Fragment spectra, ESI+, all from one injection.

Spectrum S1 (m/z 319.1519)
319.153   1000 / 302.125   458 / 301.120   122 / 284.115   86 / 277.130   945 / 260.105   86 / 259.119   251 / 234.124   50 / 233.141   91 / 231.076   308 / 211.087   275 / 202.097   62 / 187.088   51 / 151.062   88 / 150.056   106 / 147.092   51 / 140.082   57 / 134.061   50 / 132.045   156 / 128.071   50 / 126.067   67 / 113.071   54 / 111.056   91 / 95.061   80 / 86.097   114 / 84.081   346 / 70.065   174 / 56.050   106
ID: Precursor loses NH3 to 302.125. Ranked ion formulas (unconfirmed): C14H19N6O3+ (score 0.85, explains 88%). The first would be C14H18N6O3 as [M+H]+. If C14H19N6O3+: main product ions: 302.125 C14H16N5O3+, 284.115 C14H14N5O2+, 277.130 C13H17N4O3+, 259.119 C13H15N4O2+, 234.124 C12H16N3O2+, 233.141 C12H17N4O+, 231.076 C12H11N2O3+, 202.097 C11H12N3O+, 187.088 C11H11N2O+, 151.062 C6H7N4O+, 150.056 C8H8NO2+, 147.092 C9H11N2+, 140.082 C6H10N3O+, 134.061 C8H8NO+, 132.045 C8H6NO+, 128.071 C6H10NO2+, 126.067 C5H8N3O+, 113.071 C5H9N2O+, 111.056 C5H7N2O+, 95.061 C5H7N2+, 86.097 C5H12N+, 84.081 C5H10N+, 70.065 C4H8N+, 56.050 C3H6N+. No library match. tR 3.1 min.

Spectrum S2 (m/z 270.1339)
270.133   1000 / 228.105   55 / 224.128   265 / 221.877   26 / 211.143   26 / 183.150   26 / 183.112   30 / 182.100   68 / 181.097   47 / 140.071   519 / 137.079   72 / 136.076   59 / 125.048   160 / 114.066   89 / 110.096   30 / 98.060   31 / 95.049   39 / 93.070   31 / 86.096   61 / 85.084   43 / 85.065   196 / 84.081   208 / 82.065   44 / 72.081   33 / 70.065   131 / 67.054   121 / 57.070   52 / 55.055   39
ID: Ion C13H20NO5+, likely [M+H]+ of C13H19NO5; structure open. (p = 0.88). tR 3.1 min.
Peak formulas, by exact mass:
- 270.133 = precursor
- 224.128 = C12H18NO3+ (loss of CH2O2)
- 140.071 = C7H10NO2+
- 136.076 = C8H10NO+
- 125.048 = C6H7NO2+•
- 110.096 = C7H12N+
- 98.060 = C5H8NO+
- 95.049 = C6H7O+
- 93.070 = C7H9+
- 86.096 = C5H12N+
- 85.065 = C5H9O+
- 84.081 = C5H10N+
- 82.065 = C5H8N+
- 72.081 = C4H10N+
- 70.065 = C4H8N+
- 67.054 = C5H7+
- 57.070 = C4H9+
- 55.055 = C4H7+

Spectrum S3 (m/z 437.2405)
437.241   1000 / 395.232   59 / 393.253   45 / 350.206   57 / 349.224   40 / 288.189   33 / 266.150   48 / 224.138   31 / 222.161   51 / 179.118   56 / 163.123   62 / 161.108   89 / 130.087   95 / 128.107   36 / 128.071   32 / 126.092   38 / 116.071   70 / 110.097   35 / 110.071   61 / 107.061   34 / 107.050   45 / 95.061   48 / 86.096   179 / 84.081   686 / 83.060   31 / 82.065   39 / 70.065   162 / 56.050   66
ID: Best ion formula, uncertain: C21H33N4O6+. This ion alone may not settle the call. (p = 0.53). tR 3.1 min.
Peak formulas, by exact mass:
- 437.241 = precursor
- 349.224 = C18H29N4O3+ (loss of C3H4O3)
- 266.150 = C13H20N3O3+
- 222.161 = C12H20N3O+
- 179.118 = C10H15N2O+
- 163.123 = C10H15N2+
- 161.108 = C10H13N2+
- 130.087 = C6H12NO2+
- 128.107 = C7H14NO+
- 128.071 = C6H10NO2+
- 126.092 = C7H12NO+
- 116.071 = C5H10NO2+
- 110.097 = C7H12N+
- 110.071 = C5H8N3+
- 107.061 = C6H7N2+
- 107.050 = C7H7O+
- 95.061 = C5H7N2+
- 86.096 = C5H12N+
- 84.081 = C5H10N+
- 83.060 = C4H7N2+
- 82.065 = C5H8N+
- 70.065 = C4H8N+
- 56.050 = C3H6N+

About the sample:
Organism: Mus musculus
Acquired on: Q Exactive
Study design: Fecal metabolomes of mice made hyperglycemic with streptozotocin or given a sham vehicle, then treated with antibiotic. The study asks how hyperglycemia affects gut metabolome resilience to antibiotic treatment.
Strain: C57BL/6J
Material: feces
Method: Q Exactive
Project: Hyperglycemic Gut Antibiotic Resilience
Tags: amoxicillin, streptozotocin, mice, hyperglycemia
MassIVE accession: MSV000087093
